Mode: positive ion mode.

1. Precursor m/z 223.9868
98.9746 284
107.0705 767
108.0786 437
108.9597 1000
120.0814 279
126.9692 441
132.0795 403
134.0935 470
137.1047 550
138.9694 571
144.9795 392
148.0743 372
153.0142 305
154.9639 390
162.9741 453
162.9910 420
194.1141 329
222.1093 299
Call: Unknown. RT 13 s.

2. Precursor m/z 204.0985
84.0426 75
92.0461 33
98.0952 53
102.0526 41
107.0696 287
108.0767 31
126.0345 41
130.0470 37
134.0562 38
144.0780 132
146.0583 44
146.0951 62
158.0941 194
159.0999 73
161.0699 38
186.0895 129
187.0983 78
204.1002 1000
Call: Small ions: 158.0941 C11H12N+, 107.0696 C4H11O3+, 98.0952 C6H12N+. RT 25 s.

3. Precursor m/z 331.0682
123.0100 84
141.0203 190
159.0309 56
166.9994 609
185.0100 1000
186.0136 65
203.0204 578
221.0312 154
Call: Reads as metal adduct ion. RT 40 s.

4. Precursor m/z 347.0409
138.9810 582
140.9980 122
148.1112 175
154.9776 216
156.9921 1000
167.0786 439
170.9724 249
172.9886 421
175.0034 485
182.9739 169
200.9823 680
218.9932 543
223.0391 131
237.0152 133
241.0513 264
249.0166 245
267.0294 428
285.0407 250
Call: Likely iron adduct ion: FeC12H19O8+. RT 43 s.

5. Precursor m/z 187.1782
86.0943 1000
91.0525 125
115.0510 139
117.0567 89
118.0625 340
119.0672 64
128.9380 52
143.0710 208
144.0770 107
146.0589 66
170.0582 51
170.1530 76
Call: Small ions: 170.1530 C10H20NO+. RT 54 s.

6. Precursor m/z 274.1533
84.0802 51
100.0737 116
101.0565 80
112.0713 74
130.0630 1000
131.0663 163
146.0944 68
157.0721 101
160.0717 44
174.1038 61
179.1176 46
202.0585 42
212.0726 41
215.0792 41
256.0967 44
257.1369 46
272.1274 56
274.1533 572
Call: Small ions: 146.0944 C10H12N+, 130.0630 C9H8N+, 84.0802 C5H10N+. Tentative formulas, best first: C15H20N3O2+ 0.27. RT 158 s.

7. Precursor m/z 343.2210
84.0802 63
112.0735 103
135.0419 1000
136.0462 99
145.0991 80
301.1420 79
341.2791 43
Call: Small ions: 145.0991 C11H13+, 84.0802 C5H10N+. RT 405 s.

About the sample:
Species: Homo sapiens
Mass spectrometer: maXis
Preparation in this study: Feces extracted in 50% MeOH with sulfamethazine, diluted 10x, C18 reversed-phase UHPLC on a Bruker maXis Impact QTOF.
Run details: clinical group: HIV infection with opioid and methamphetamine addiction; treatment: no buffer; extract: 50% methanol; method: C18 RP-UHPLC, Bruker maXis Impact; material: feces
Study: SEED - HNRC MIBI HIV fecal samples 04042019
Tags: CMI, SEED, HIV, fecal, Human
